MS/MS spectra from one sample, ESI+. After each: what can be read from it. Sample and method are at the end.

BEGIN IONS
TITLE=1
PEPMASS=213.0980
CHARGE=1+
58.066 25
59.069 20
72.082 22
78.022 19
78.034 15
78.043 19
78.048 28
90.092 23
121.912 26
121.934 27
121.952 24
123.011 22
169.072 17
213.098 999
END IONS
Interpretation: The ion is C7H18NO4S+. The selected precursor is its M+1 isotope peak. It comes off at 10.8 min.

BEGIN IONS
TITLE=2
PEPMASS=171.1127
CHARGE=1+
78.021 85 C4H2N2+•
78.027 84
78.035 88 C5H4N+
78.044 123
78.050 95
78.054 79
78.060 64
84.082 73 C5H10N+
121.904 88
121.929 163
121.947 133
121.959 99
125.108 751 C7H13N2+
171.113 999 C8H15N2O2+ precursor
END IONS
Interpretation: C8H15N2O2+; most likely C8H14N2O2 as [M+H]+. No structure assigned. It comes off at 9.2 min.

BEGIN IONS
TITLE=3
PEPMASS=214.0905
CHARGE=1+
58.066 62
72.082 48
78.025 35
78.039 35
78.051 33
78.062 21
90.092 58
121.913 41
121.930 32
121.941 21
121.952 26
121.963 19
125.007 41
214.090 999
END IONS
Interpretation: Unknown. It comes off at 8.6 min.

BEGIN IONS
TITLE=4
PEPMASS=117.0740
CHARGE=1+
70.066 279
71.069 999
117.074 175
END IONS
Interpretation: Losses from the precursor: CH2O2 to 71.069. It comes off at 9.2 min.

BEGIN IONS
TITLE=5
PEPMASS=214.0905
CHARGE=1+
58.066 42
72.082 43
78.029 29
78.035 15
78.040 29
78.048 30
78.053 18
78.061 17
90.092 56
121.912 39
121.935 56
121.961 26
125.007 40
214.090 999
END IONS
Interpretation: No confident match or formula. It comes off at 9.9 min.

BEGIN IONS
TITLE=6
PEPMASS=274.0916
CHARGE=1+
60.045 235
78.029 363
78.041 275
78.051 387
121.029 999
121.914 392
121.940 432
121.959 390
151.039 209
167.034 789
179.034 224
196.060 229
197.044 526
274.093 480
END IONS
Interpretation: The ion is C11H16NO7+. It comes off at 10.6 min.

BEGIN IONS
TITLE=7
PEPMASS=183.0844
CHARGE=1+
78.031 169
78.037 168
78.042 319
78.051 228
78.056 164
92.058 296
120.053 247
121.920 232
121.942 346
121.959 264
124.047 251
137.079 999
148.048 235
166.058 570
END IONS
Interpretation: The ion is C9H12NO3+. The selected precursor is its M+1 isotope peak. It comes off at 9.5 min.

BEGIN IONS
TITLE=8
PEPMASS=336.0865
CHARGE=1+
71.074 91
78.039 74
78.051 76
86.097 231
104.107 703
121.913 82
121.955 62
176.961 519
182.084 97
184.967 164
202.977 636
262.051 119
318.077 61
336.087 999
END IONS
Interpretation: Unknown. It comes off at 10.7 min.

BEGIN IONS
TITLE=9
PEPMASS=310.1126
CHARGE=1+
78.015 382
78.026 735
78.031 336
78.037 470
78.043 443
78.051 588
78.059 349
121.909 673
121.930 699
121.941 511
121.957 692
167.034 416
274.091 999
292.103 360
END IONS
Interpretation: Tentative composition C11H20NO9+. Some main peaks are unassigned, so the spectrum may be mixed. It comes off at 10.6 min.

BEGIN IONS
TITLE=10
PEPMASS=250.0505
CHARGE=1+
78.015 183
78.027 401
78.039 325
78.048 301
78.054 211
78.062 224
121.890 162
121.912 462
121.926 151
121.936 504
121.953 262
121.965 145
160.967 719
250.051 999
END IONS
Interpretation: Likely inorganic or metal-containing ion. A better scan would help confirm this. It comes off at 9.5 min.

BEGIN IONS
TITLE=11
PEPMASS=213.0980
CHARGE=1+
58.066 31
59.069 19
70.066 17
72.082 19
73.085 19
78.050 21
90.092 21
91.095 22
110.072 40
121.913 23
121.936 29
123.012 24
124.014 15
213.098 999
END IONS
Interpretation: Tentative composition C8H13N4O3+. This spectrum alone may not be enough to confirm it. It comes off at 9.5 min.

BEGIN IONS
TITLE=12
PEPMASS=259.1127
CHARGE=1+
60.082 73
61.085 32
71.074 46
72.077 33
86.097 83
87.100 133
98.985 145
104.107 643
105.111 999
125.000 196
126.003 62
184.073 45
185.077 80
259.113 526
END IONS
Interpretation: The ion is C8H21NO6P+. The selected precursor is its M+1 isotope peak. It comes off at 10.7 min.

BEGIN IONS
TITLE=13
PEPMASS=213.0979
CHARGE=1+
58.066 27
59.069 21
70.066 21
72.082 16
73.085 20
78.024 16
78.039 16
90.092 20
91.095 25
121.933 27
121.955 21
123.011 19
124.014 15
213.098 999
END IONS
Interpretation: The ion is C7H18NO4S+. The selected precursor is its M+1 isotope peak. It comes off at 8.2 min.

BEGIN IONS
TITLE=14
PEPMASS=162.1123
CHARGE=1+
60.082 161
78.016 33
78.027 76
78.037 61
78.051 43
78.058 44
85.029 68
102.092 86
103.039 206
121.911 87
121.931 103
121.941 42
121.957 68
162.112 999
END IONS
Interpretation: The ion is C7H16NO3+. It comes off at 9.6 min.

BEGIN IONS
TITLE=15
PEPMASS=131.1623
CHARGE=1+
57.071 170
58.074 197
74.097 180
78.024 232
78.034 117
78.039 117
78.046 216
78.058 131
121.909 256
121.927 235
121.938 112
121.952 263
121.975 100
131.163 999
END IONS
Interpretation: Tentative composition C8H20N+. The selected precursor is its M+1 isotope peak. It comes off at 9.0 min.

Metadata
Sample origin: Mus musculus
Mass spectrometer: Thermo Q Exactive HF hybrid Orbitrap
Preparation in this study: Cell pellets extracted with 80% methanol plus amino acid standards, bead homogenized, dried, reconstituted in water; ZIC-pHILIC column, Q Exactive HF, polarity switching data-dependent acquisition.
Sample metadata: material: cultured cells; treatment: vehicle (control); chromatography: HILIC; SeQuant ZIC- pHILIC (150 x 2.1mm, 5um); vehicle: Vehicle
Project: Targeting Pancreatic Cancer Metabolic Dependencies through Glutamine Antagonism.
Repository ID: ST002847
